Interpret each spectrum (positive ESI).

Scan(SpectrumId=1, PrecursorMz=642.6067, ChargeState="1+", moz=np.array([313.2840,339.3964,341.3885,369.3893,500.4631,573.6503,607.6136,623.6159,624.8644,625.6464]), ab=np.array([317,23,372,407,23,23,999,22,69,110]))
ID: Best ion formula, uncertain: C39H80NO5+. Some main peaks are unassigned, so the spectrum may be mixed. It comes off at 1514 s.

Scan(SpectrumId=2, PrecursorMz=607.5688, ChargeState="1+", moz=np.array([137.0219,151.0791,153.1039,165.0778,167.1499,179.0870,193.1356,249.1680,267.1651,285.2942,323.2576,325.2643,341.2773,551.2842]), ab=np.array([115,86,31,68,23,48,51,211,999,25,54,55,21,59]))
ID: Composition C39H75O4+; not identified further. This scan alone may not settle the call. Some main peaks are unassigned, so the spectrum may be mixed. It comes off at 1512 s.

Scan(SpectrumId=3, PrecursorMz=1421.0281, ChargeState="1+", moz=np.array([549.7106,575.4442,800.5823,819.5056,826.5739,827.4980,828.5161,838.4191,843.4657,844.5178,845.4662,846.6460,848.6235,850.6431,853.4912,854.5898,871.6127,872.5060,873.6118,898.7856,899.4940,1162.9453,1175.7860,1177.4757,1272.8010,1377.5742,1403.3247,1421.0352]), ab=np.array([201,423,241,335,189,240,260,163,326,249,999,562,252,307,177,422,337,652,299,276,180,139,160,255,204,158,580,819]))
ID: Best ion formula, uncertain: C77H148NO17P2+. This scan alone may not settle the call. Some main peaks are unassigned, so the spectrum may be mixed. It comes off at 1528 s.

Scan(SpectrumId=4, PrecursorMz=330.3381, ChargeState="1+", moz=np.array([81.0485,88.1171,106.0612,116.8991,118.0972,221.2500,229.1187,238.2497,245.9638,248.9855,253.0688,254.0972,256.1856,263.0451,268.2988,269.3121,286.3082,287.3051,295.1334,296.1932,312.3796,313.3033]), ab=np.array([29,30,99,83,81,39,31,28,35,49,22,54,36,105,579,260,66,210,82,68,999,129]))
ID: Best ion formula, uncertain: C20H44NO2+. Some main peaks are unassigned, so the spectrum may be mixed. It comes off at 1522 s.

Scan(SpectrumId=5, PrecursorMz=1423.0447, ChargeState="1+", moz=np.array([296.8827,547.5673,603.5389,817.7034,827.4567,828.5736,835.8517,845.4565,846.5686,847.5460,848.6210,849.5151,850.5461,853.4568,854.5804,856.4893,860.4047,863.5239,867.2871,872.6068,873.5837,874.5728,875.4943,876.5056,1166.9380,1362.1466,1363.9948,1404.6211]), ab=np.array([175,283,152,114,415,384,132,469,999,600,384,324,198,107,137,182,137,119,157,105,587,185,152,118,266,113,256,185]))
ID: Best ion formula, uncertain: C77H150NO17P2+. Some main peaks are unassigned, so the spectrum may be mixed. It comes off at 1552 s.

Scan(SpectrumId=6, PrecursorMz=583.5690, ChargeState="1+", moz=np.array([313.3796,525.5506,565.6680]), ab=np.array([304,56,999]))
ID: Best ion formula, uncertain: C37H75O4+. This scan alone may not settle the call. Some main peaks are unassigned, so the spectrum may be mixed. It comes off at 1516 s.

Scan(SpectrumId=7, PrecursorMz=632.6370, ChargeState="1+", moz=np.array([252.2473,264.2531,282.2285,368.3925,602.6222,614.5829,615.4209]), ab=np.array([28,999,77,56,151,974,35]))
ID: Composition C42H82NO2+; not identified further. This scan alone may not settle the call. Some main peaks are unassigned, so the spectrum may be mixed. It comes off at 1538 s.

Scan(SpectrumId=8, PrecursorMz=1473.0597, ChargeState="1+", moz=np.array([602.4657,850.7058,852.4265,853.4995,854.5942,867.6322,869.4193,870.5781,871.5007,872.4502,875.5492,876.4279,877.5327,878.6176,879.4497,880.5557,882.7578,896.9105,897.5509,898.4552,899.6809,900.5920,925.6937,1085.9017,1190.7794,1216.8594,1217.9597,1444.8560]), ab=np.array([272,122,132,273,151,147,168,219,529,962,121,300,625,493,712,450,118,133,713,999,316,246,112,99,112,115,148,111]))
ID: Best ion formula, uncertain: C81H152NO17P2+. Some main peaks are unassigned, so the spectrum may be mixed. It comes off at 1536 s.

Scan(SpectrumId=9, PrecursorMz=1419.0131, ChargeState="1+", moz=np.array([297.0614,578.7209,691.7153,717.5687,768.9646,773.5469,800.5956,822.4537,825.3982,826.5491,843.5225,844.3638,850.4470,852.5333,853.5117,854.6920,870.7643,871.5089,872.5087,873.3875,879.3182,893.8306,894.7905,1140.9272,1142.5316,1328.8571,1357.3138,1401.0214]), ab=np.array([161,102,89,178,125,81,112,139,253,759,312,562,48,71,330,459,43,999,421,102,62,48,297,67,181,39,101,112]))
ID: Best ion formula, uncertain: C77H146NO17P2+. Some main peaks are unassigned, so the spectrum may be mixed. It comes off at 1510 s.

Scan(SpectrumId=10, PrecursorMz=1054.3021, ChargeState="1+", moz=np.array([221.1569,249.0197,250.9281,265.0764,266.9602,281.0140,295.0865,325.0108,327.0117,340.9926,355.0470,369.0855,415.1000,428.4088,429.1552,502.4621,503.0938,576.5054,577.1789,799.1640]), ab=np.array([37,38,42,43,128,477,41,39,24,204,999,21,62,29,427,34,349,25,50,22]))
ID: Reads as siloxane background ion. This scan alone may not settle the call. (p = 0.93). It comes off at 1518 s.

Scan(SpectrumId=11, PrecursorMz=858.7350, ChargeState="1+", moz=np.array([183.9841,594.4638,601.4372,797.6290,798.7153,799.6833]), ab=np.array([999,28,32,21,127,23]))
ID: Best ion formula, uncertain: C50H101NO7P+. This scan alone may not settle the call. Some main peaks are unassigned, so the spectrum may be mixed. It comes off at 1549 s.

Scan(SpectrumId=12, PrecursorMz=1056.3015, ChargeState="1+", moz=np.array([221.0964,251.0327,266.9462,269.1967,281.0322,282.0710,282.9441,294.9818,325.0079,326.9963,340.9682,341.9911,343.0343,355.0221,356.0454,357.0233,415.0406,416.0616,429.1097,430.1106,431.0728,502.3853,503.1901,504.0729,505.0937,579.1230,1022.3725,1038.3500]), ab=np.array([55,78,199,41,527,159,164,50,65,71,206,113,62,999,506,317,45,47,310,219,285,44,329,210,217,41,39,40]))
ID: Reads as siloxane background ion. This scan alone may not settle the call. (p = 0.93). It comes off at 1518 s.

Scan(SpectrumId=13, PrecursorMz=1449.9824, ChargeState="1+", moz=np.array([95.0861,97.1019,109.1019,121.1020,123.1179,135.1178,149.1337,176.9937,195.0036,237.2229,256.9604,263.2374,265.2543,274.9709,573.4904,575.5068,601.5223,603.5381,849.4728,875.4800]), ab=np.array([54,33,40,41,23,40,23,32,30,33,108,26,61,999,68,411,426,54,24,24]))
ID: Best ion formula, uncertain: C79H144NaO17P2+. (p = 0.64). It comes off at 1508 s.
Peaks: 95.0861 C7H11+; 121.1020 C9H13+; 256.9604 C3H8NaO8P2+; 265.2543 C18H33O+; 274.9709 C3H10NaO9P2+

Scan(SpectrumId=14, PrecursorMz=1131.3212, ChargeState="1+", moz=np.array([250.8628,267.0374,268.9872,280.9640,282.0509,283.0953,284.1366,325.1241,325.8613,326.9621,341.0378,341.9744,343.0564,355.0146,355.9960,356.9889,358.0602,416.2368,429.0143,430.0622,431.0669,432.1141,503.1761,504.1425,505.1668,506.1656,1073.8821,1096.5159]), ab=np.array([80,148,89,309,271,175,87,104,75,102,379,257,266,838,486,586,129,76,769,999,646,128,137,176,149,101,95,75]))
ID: Reads as siloxane background ion. This scan alone may not settle the call. (p = 0.93). It comes off at 1542 s.

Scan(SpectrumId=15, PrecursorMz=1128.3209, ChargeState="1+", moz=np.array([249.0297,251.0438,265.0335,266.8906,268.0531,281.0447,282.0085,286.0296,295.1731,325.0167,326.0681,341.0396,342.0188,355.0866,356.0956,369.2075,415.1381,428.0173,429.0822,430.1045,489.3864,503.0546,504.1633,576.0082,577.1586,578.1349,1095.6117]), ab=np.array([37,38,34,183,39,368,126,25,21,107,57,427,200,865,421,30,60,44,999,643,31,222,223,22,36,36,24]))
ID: Reads as siloxane background ion. This scan alone may not settle the call. (p = 0.93). It comes off at 1540 s.

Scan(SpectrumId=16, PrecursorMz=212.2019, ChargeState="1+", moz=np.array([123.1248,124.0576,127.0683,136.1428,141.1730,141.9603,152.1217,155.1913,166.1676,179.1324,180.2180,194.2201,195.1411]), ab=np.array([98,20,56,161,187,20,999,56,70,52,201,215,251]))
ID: Best ion formula, uncertain: C13H26NO+. Some main peaks are unassigned, so the spectrum may be mixed. It comes off at 1538 s.

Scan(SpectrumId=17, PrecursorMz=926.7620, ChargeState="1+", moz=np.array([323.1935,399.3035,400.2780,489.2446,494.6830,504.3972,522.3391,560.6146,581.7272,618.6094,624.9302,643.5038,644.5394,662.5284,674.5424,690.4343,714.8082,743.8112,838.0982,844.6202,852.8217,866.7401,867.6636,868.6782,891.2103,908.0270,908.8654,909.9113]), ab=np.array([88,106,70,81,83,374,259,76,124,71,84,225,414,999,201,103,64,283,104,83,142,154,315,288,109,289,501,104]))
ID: Best ion formula, uncertain: C54H105NO8P+. Another ion of the same compound would help confirm this. It comes off at 1553 s.

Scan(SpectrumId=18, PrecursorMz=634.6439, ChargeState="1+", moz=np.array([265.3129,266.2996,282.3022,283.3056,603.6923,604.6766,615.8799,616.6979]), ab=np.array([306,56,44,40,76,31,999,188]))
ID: Best ion formula, uncertain: C42H82NO2+. What was isolated is the M+2 isotope of that ion. It comes off at 1531 s.

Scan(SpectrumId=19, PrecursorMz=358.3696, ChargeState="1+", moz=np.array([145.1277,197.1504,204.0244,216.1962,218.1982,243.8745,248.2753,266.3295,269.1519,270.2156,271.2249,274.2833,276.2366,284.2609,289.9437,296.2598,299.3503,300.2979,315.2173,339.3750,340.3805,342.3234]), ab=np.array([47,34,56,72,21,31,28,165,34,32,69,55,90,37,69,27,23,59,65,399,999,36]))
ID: Composition C22H48NO2+; not identified further. It comes off at 1546 s.

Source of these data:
Source: Homo sapiens
Mass spectrometer: LTQ Orbitrap Velos
Treatment: viral protein NSP8 plasmid
Time: 48 h
Material: cells
Strain: HEK293T
Dataset: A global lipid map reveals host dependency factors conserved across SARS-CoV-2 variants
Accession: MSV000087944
